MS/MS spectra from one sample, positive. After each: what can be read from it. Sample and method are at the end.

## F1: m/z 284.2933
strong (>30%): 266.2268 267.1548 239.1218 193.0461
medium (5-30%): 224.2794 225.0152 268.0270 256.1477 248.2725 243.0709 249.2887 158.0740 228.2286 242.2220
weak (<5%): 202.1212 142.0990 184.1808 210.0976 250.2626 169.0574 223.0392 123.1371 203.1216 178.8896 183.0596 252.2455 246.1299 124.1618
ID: Best ion formula, uncertain: C18H38NO+. Some main peaks are unassigned, so the spectrum may be mixed. RT 25.3 min.

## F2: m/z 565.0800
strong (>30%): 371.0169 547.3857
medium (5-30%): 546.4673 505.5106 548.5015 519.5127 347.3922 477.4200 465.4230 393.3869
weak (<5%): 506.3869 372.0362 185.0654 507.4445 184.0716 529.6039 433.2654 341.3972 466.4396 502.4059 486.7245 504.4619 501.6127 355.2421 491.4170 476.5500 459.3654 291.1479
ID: Best ion formula, uncertain: C16H27N2O16P2+. RT 25.3 min.
Structure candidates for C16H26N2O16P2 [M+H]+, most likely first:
- dTDP-D-glucose, Cc1cn(C2CC(O)C(COP(=O)(O)OP(=O)(O)OC3OC(CO)C(O)C(O)C3O)O2)c(=O)[nH]c1=O: 0.30
- none of these: 0.70
Annotated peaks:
- m/z 372.0362 C14H16NO7P2+
- m/z 371.0169 C13H13N2O7P2+
- m/z 185.0654 C5H13O7+
- m/z 184.0716 C5H15NO4P+

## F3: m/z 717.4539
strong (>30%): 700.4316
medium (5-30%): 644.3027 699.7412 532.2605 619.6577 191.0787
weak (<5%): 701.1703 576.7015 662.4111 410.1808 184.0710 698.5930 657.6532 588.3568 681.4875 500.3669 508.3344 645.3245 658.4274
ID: Likely Antioxidant TH-1790, Cc1cc(C(C)(C)C)c(O)c(C)c1Cn1c(=O)n(Cc2c(C)cc(C(C)(C)C)c(O)c2C)c(=O)n(Cc2c(C)cc(C(C)(C)C)c(O)c2C)c1=O (C42H57N3O6, [M+NH4]+). A better scan would help confirm this. RT 25.4 min.
Structure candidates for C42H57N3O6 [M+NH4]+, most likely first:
- Antioxidant TH-1790, Cc1cc(C(C)(C)C)c(O)c(C)c1Cn1c(=O)n(Cc2c(C)cc(C(C)(C)C)c(O)c2C)c(=O)n(Cc2c(C)cc(C(C)(C)C)c(O)c2C)c1=O: 0.76
- none of these: 0.24
Annotated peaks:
- m/z 700.4316 C42H58N3O6+ (NH3 lost)

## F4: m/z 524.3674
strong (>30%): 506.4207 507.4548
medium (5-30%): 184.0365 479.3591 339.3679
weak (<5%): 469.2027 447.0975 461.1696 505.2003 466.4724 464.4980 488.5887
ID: Best ion formula, uncertain: C26H55NO7P+. Some main peaks are unassigned, so the spectrum may be mixed. RT 25.4 min.

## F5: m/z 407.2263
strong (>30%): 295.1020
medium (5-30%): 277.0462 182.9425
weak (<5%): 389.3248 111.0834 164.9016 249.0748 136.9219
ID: Ion C20H39O4S2+, likely [M+H]+ of C20H38O4S2; structure open. A better scan would help confirm this. RT 25.7 min.
Structure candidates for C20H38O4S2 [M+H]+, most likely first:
- CCCCC(CC)COC(=O)CSSCC(=O)OCC(CC)CCCC: 0.21
- CC(C)CCCCCOC(=O)CSSCC(=O)OCCCCCC(C)C: 0.10
- octyl 2-[(2-octoxy-2-oxoethyl)disulfanyl]acetate, CCCCCCCCOC(=O)CSSCC(=O)OCCCCCCCC: 0.05
- none of these: 0.64
Annotated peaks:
- m/z 295.1020 C12H23O4S2+

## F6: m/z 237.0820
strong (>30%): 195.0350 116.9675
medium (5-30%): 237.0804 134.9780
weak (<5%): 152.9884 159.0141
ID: Reads as calcium adduct ion (CaC8H21O3S+). RT 25.8 min.

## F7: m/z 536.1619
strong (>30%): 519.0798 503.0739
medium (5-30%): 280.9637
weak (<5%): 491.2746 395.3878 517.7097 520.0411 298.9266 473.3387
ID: Likely siloxane background ion. A better scan would help confirm this. RT 26.0 min.

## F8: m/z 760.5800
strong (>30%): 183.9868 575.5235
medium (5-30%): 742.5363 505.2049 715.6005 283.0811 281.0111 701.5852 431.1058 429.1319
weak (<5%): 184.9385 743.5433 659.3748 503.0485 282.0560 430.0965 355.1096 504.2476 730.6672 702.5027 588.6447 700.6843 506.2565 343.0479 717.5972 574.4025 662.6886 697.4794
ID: Composition C42H83NO8P+; not identified further. RT 26.0 min.

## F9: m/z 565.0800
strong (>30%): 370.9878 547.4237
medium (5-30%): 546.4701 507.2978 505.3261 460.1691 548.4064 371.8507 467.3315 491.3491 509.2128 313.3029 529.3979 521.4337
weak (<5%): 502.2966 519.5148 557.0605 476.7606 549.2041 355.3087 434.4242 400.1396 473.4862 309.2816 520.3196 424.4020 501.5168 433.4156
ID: Best ion formula, uncertain: C16H27N2O16P2+. A better scan would help confirm this. RT 26.3 min.
Structure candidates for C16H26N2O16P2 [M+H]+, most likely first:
- dTDP-D-glucose, Cc1cn(C2CC(O)C(COP(=O)(O)OP(=O)(O)OC3OC(CO)C(O)C(O)C3O)O2)c(=O)[nH]c1=O: 0.28
- TDP-rhamnose, Cc1cn(C2OC(COP(=O)(O)OP(=O)(O)OC3OC(C)C(O)C(O)C3O)C(O)C2O)c(=O)[nH]c1=O: 0.03
- none of these: 0.69

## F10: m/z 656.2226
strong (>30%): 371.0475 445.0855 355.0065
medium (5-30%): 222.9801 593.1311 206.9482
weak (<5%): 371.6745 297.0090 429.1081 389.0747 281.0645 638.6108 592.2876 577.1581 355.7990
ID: Likely siloxane background ion. A better scan would help confirm this. RT 26.4 min.

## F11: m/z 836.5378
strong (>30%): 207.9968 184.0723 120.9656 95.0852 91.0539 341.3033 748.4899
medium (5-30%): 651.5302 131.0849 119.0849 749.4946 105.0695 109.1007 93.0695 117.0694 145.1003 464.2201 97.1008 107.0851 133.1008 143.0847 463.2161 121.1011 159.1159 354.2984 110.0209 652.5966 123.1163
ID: A weak lead: PS 40:6, C46H78NO10P, [M+H]+. RT 26.6 min.
Annotated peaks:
- m/z 748.4899 C42H71NO8P+ (C4H8O2 lost)
- m/z 354.2984 C21H40NO3+
- m/z 341.3033 C21H41O3+
- m/z 184.0723 C5H15NO4P+
- m/z 159.1159 C12H15+
- m/z 145.1003 C11H13+
- m/z 143.0847 C11H11+
- m/z 133.1008 C10H13+
- m/z 131.0849 C10H11+
- m/z 123.1163 C9H15+
- m/z 121.1011 C9H13+
- m/z 119.0849 C9H11+
- m/z 117.0694 C9H9+
- m/z 109.1007 C8H13+
- m/z 107.0851 C8H11+
- m/z 105.0695 C8H9+
- m/z 97.1008 C7H13+
- m/z 95.0852 C7H11+
- m/z 93.0695 C7H9+
- m/z 91.0539 C7H7+

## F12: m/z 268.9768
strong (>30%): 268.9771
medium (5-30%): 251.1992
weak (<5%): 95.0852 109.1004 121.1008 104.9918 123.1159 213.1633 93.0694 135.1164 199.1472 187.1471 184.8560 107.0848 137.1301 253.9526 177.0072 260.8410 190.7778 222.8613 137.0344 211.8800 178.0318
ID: Not annotated. RT 26.6 min.

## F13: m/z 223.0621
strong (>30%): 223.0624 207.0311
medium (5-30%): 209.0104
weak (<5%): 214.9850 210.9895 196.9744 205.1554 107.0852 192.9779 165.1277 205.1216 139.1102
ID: Likely siloxane background ion. RT 26.7 min.

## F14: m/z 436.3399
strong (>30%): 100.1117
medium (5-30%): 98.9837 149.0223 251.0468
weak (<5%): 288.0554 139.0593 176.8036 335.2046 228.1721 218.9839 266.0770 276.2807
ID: Formula candidates: C26H46NO4+ (43% of fragment height). If right, neutral C26H45NO4, [M+H]+. Under C26H46NO4+: peaks explained: 149.0223 C8H5O3+, 100.1117 C6H14N+. RT 26.8 min.

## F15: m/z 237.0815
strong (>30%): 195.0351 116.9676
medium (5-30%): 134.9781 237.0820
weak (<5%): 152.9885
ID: Reads as calcium adduct ion (CaC8H21O3S+). RT 26.9 min.

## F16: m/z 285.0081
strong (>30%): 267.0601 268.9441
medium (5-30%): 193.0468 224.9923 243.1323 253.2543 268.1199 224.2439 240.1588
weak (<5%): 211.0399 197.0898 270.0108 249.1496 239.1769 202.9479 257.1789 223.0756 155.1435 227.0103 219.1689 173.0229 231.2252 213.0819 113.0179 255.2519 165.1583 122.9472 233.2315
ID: Likely inorganic or metal-containing ion. A better scan would help confirm this. RT 27.0 min.

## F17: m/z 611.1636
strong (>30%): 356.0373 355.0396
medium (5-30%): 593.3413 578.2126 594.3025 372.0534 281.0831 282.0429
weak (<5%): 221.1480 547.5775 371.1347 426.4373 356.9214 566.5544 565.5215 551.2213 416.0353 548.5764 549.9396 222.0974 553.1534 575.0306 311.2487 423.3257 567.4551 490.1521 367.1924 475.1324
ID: Likely siloxane background ion. A better scan would help confirm this. RT 27.0 min.

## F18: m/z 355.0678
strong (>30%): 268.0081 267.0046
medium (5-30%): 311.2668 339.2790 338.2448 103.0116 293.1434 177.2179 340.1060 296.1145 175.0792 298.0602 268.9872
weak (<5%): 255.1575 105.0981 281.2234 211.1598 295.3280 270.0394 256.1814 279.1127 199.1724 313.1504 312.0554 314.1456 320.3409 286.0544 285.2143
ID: Likely siloxane background ion. A better scan would help confirm this. RT 27.1 min.

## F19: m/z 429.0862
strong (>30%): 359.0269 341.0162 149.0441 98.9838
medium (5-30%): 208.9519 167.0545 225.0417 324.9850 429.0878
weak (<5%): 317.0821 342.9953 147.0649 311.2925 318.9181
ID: Likely siloxane background ion. RT 27.1 min.

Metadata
Sample origin: Mus musculus
Mass spectrometer: LTQ Orbitrap Velos
Preparation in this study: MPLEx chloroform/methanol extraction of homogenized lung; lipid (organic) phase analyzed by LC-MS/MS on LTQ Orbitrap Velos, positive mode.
Time: 2 days
Material: lung
Method: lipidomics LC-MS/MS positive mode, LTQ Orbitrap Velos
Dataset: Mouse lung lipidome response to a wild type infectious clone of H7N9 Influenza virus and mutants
Tags: omics, lipidomics, H7N9
